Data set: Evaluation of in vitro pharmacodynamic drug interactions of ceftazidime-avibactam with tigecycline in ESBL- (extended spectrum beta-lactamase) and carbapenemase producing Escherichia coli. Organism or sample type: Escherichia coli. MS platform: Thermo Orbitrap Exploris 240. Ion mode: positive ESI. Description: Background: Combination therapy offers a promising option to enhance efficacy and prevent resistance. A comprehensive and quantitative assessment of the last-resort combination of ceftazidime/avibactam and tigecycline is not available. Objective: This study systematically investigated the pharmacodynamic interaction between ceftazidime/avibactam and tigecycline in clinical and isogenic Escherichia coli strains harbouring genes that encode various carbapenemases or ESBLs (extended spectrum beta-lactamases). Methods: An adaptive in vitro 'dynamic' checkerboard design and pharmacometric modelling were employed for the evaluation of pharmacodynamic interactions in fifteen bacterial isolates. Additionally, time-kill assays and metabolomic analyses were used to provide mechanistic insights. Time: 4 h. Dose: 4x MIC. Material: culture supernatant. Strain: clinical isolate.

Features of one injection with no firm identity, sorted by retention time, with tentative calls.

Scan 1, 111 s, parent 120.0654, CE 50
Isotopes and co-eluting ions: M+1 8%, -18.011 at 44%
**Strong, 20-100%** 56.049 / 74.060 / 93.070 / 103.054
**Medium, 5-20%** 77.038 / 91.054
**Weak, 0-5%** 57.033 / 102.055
Ion formula C4H10NO3+; adduct and structure open.

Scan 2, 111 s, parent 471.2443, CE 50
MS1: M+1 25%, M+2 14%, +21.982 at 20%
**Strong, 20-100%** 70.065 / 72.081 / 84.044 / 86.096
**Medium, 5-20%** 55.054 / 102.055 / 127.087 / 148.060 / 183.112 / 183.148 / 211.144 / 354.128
C21H35N4O8+; most likely C21H34N4O8 as [M+H]+. No structure assigned.
Peak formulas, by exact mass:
354.128 C15H20N3O7+ loss of C6H15NO
211.144 C11H19N2O2+
183.112 C9H15N2O2+
148.060 C5H10NO4+
127.087 C6H11N2O+
102.055 C4H8NO2+
86.096 C5H12N+
84.044 C4H6NO+
72.081 C4H10N+
70.065 C4H8N+
55.054 C4H7+
Possible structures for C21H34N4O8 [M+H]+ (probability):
CCC(C)C(NC(=O)C1CCC(=O)N1)C(=O)NC(C(=O)NC(CCC(=O)O)C(=O)O)C(C)C (in silico) (0.15)
CC(C)CC(NC(=O)C1CCC(=O)N1)C(=O)NC(C(=O)NC(CCC(=O)O)C(=O)O)C(C)C (in silico) (0.03)
something else (0.82)

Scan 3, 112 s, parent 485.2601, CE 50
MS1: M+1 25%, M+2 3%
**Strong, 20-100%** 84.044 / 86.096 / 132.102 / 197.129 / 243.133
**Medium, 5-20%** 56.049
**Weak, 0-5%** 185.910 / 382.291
Best ion formula, uncertain: C22H37N4O8+.
Peak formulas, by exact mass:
243.133 C11H19N2O4+
197.129 C10H17N2O2+
132.102 C6H14NO2+
86.096 C5H12N+
84.044 C4H6NO+
56.049 C3H6N+

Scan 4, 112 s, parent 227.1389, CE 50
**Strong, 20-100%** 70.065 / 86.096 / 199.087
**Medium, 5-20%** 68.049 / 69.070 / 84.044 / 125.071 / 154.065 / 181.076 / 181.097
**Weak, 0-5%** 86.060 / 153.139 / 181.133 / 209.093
C11H19N2O3+; most likely C11H18N2O3 as [M+H]+. No structure assigned. Class: Carboxylic acids and derivatives. The spectrum may be mixed.
Peak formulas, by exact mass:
181.097 C9H13N2O2+ loss of C2H6O
125.071 C6H9N2O+ loss of C5H10O2
86.096 C5H12N+ loss of C6H7NO3
84.044 C4H6NO+ loss of C7H13NO2
70.065 C4H8N+ loss of C7H11NO3
69.070 C5H9+ loss of C6H10N2O3
68.049 C4H6N+ loss of C7H13NO3
Possible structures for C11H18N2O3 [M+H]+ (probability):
CCC(C)C1NC(=O)C2C(O)CCN2C1=O (0.08)
CCC(C)C1NC(=O)C2CCC(O)N2C1=O (0.05)
cyclo(2-Hydroxy-Pro-Leu), CC(C)CC1NC(=O)C2(O)CCCN2C1=O (0.04)
Staphyloamide A, CCC(C)C1NC(=O)C2(O)CCCN2C1=O (0.04)
CC(C)CC1NC(=O)C2C(O)CCN2C1=O (0.03)
something else (0.76)

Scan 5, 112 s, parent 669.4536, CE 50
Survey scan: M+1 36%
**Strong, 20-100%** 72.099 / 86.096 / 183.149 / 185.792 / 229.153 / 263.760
Best ion formula, uncertain: C33H61N6O8+. A better scan would help confirm this.
Peak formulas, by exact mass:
183.149 C10H19N2O+
86.096 C5H12N+

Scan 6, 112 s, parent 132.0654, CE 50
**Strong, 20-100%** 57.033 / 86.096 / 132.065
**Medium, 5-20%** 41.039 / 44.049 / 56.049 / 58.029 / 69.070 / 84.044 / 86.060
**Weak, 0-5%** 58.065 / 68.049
Ion formula C5H10NO3+; adduct and structure open. Some main peaks are unassigned, so the spectrum may be mixed. The spectrum may be mixed.

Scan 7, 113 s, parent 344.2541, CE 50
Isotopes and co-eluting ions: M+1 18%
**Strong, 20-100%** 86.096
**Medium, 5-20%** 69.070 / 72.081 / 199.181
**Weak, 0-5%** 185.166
Tentatively Leu-Ile-Val, CCC(C)C(NC(=O)C(N)CC(C)C)C(=O)NC(C(=O)O)C(C)C or a related isomer (C17H33N3O4, [M+H]+).
Peak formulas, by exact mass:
199.181 C11H23N2O+ loss of C6H11NO3
86.096 C5H12N+
72.081 C4H10N+
69.070 C5H9+
Possible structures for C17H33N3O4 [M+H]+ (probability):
Ile-Ile-Val, CCC(C)C(N)C(=O)NC(C(=O)NC(C(=O)O)C(C)C)C(C)CC (0.18)
Leu-Ile-Val, CCC(C)C(NC(=O)C(N)CC(C)C)C(=O)NC(C(=O)O)C(C)C (0.07)
Ile-Leu-Val, CCC(C)C(N)C(=O)NC(CC(C)C)C(=O)NC(C(=O)O)C(C)C (0.07)
Leu-Leu-Val, CC(C)CC(N)C(=O)NC(CC(C)C)C(=O)NC(C(=O)O)C(C)C (0.05)
something else (0.63)

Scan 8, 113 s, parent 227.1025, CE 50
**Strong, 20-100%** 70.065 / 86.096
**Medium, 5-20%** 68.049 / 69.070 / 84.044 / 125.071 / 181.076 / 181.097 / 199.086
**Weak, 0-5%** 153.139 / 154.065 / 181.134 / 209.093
C10H15N2O4+; most likely C10H14N2O4 as [M+H]+. No structure assigned. Class: Carboxylic acids and derivatives. The spectrum may be mixed.
Peak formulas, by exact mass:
181.097 C9H13N2O2+ loss of CH2O2
125.071 C6H9N2O+ loss of C4H6O3
86.096 C5H12N+ loss of C5H3NO4
84.044 C4H6NO+ loss of C6H9NO3
70.065 C4H8N+ loss of C6H7NO4
69.070 C5H9+ loss of C5H6N2O4
68.049 C4H6N+ loss of C6H9NO4

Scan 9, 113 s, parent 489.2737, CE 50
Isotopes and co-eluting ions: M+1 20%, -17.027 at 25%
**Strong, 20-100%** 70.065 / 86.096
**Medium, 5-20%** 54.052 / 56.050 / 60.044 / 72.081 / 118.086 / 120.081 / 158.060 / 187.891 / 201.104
Small ions: 158.060 C10H8NO+, 120.081 C8H10N+, 118.086 C5H12NO2+, 86.096 C5H12N+, 72.081 C4H10N+, 70.065 C4H8N+, 60.044 C2H6NO+, 56.050 C3H6N+. Possible markers: 86.096 (leucine or isoleucine immonium), 70.065 (proline immonium). Tentative formulas, best first: C30H37N2O4+, score 0.12. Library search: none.

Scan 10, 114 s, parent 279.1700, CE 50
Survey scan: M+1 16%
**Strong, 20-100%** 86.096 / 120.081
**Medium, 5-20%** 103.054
Tentatively H-Phe-Leu-OH, CC(C)CC(NC(=O)C(N)Cc1ccccc1)C(=O)O or a related isomer (C15H22N2O3, [M+H]+). Class: Carboxylic acids and derivatives.
Peak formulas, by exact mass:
120.081 C8H10N+ loss of C7H13NO3
103.054 C8H7+ loss of C7H16N2O3
86.096 C5H12N+ loss of C10H11NO3

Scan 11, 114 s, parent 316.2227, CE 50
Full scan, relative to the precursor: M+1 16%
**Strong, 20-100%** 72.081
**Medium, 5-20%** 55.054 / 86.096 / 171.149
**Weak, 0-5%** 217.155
[M+H]+ of C15H29N3O4; probably CC(C)C(N)C(=O)NC(C(=O)NC(C(=O)O)C(C)C)C(C)C or a near isomer. Class: Polypeptides.
Peak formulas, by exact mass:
171.149 C9H19N2O+ loss of C6H11NO3
86.096 C5H12N+
72.081 C4H10N+
55.054 C4H7+
Possible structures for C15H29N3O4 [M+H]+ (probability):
CC(C)C(N)C(=O)NC(C(=O)NC(C(=O)O)C(C)C)C(C)C (0.77)
something else (0.23)

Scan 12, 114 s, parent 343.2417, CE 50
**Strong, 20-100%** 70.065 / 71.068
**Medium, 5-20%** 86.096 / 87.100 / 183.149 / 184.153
Tentatively diprotin A, CCC(C)C(N)C(=O)N1CCCC1C(=O)NC(C(=O)O)C(C)CC or a related isomer (C17H31N3O4, [M+H]+). Class: Carboxylic acids and derivatives. The selected precursor is its M+1 isotope peak.

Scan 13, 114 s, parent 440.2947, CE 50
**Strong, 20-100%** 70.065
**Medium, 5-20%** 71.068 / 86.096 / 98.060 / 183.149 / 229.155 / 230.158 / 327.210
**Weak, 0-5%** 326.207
C22H39N4O5+; most likely C22H38N4O5 as [M+H]+. No structure assigned. Class: Polypeptides. The selected precursor is its M+1 isotope peak.

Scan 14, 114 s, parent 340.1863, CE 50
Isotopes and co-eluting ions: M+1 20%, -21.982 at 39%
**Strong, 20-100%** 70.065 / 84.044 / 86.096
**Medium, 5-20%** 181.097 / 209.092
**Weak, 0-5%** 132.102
Tentatively CCC(C)C(NC(=O)C1CCC(=O)N1)C(=O)N1CCCC1C(=O)O or a related isomer (C16H25N3O5, [M+H]+).
Peak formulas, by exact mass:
209.092 C10H13N2O3+ loss of C6H13NO2
181.097 C9H13N2O2+ loss of C7H13NO3
132.102 C6H14NO2+
86.096 C5H12N+
84.044 C4H6NO+
70.065 C4H8N+
Possible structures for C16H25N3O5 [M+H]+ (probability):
CCC(C)C(NC(=O)C1CCC(=O)N1)C(=O)N1CCCC1C(=O)O (0.06)
CC(C)CC(NC(=O)C1CCCN1C(=O)C1CCC(=O)N1)C(=O)O (in silico) (0.03)
CCC(C)C(NC(=O)C1CCCN1C(=O)C1CCC(=O)N1)C(=O)O (in silico) (0.03)
something else (0.88)

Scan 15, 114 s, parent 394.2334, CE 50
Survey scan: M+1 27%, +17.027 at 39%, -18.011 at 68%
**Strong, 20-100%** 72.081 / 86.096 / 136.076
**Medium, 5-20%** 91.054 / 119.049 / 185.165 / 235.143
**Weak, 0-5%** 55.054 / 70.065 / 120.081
Tentatively Tyr-Val-Leu, CC(C)CC(NC(=O)C(NC(=O)C(N)Cc1ccc(O)cc1)C(C)C)C(=O)O or a related isomer (C20H31N3O5, [M+H]+).
Peak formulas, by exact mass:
235.143 C13H19N2O2+ loss of C7H13NO3
185.165 C10H21N2O+
136.076 C8H10NO+
120.081 C8H10N+
119.049 C8H7O+
91.054 C7H7+
86.096 C5H12N+
72.081 C4H10N+
70.065 C4H8N+
55.054 C4H7+
Possible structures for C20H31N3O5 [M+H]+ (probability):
Tyr-Val-Leu, CC(C)CC(NC(=O)C(NC(=O)C(N)Cc1ccc(O)cc1)C(C)C)C(=O)O (0.25)
Tyr-Val-Ile, CCC(C)C(NC(=O)C(NC(=O)C(N)Cc1ccc(O)cc1)C(C)C)C(=O)O (0.07)
something else (0.68)

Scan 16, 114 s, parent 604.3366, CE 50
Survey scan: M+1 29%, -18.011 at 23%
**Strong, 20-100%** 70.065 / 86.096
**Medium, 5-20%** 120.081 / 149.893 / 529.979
Small ions: 120.081 C8H10N+, 86.096 C5H12N+, 70.065 C4H8N+. Possible markers: 86.096 (leucine or isoleucine immonium), 70.065 (proline immonium). No confident formula. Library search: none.
